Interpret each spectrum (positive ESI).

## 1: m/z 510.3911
104.1070,9 [C5H14NO+]; 109.1014,10 [C8H13+]; 125.0001,18 [C2H6O4P+]; 126.0011,10; 183.1694,8; 184.0729,100 [C5H15NO4P+]; 197.1271,10; 223.0681,13; 230.1116,12; 237.0634,14; 262.2222,8; 336.3234,8; 343.1987,16; 344.2157,9; 362.2866,8; 367.3175,18; 369.2405,9 [C17H38O6P+ loss of C9H19N]; 403.1465,8; 425.1101,9; 449.2438,15; 504.2681,8; 510.3958,40 [C26H57NO6P+ precursor]
Interpretation: Tentatively the lipid LPC O-18:0 (C26H56NO6P, [M+H]+). Estimated probability 0.58. Observed at 421 s.

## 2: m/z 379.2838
105.0700,77 [C8H9+]; 107.0869,56 [C8H11+]; 117.0706,60 [C9H9+]; 121.1007,95 [C9H13+]; 131.0844,33 [C10H11+]; 133.1040,81; 143.0868,52 [C11H11+]; 144.0937,29; 157.0985,30; 161.1307,33; 171.1183,48 [C13H15+]; 173.1353,42; 175.1484,40 [C13H19+]; 177.1671,30; 185.1332,99 [C14H17+ loss of C9H22O4]; 189.1328,39; 199.1473,37 [C15H19+ loss of C8H20O4]; 203.1801,59 [C15H23+ loss of C8H16O4]; 245.2255,42 [C18H29+ loss of C5H10O4]; 269.2278,56 [C20H29+ loss of C3H10O4]; 270.2325,44; 287.2369,100 [C20H31O+ loss of C3H8O3]
Interpretation: Tentative composition C23H39O4+. A better scan would help confirm this. Estimated probability 0.84. Observed at 421 s.

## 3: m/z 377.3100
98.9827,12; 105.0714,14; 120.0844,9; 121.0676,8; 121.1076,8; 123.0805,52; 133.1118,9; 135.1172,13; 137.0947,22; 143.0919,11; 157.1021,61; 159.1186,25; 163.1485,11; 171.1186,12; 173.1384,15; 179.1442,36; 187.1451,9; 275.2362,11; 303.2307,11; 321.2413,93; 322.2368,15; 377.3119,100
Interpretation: Fragments with one fitting formula: 173.1384 C7H17N4O+, 163.1485 C12H19+, 157.1021 C12H13+, 143.0919 C5H11N4O+, 135.1172 C10H15+. Observed at 432 s.

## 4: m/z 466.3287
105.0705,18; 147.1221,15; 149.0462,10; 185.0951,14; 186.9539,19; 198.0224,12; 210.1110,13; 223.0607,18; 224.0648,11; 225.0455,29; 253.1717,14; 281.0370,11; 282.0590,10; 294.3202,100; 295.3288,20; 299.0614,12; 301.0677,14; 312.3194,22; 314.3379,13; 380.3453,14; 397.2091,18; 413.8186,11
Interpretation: Tentative composition C23H49NO6P+. Observed at 433 s.

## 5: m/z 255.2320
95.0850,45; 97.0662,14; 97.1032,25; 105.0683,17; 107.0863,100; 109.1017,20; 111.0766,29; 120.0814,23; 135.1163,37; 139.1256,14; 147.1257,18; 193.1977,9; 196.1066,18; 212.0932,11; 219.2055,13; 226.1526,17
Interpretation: Fragments with one fitting formula: 109.1017 C8H13+, 97.0662 C6H9O+. Tentative formulas, best first: C16H31O2+ 0.47. Observed at 437 s.

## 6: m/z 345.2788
106.0743,28; 107.0861,40 [C8H11+]; 109.0666,20; 119.0865,77 [C9H11+]; 121.1025,88 [C9H13+]; 131.0864,30 [C10H11+]; 133.1020,94 [C10H13+]; 135.1206,42; 145.1028,19; 147.1164,43 [C11H15+ loss of C12H22O2]; 159.1150,34; 161.1324,100 [C12H17+ loss of C11H20O2]; 162.1367,22; 164.1542,16; 175.1484,55 [C13H19+ loss of C10H18O2]; 189.1243,17; 189.1640,26 [C14H21+ loss of C9H16O2]; 197.1317,32; 203.1837,22; 245.2287,16 [C18H29+ loss of C5H8O2]; 263.2011,26 [C17H27O2+ loss of C6H10]; 345.2791,68 [C23H37O2+ precursor]
Interpretation: Likely the lipid FA 21:5 ethyl ester (C23H36O2, [M+H]+). Estimated probability 0.75. Observed at 439 s.

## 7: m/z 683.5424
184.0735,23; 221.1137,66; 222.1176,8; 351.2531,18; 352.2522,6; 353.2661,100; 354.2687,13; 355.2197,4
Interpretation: Tentative composition C38H76NaO8+. Another ion of the same compound would help confirm this. Estimated probability 0.81. Observed at 441 s.

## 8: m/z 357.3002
95.0875,22; 97.0641,13 [C6H9O+]; 97.1027,23; 107.0851,57 [C8H11+]; 109.1024,16 [C8H13+]; 111.1228,23; 121.1008,71 [C9H13+]; 125.1045,12; 128.9635,14; 135.1180,100 [C10H15+]; 136.1209,25; 149.1335,50 [C11H17+]; 150.1364,15; 164.1536,11; 183.1058,10; 189.1617,12; 195.1801,11; 205.1976,11; 227.2055,13; 247.2407,55 [C18H31+ loss of C3H10O4]; 265.2428,23; 339.2901,54 [C21H39O3+ loss of H2O]
Interpretation: Ion C21H41O4+, likely [M+H]+ of C21H40O4; structure open. Estimated probability 0.81. Observed at 449 s.

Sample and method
Organism or sample type: Oculina patagonica
Instrument: maXis
Treatment: coral with the two vibrios in separate membranes
Method: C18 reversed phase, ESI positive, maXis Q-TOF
Material: coral tissue
Setting: 20 °C
Title: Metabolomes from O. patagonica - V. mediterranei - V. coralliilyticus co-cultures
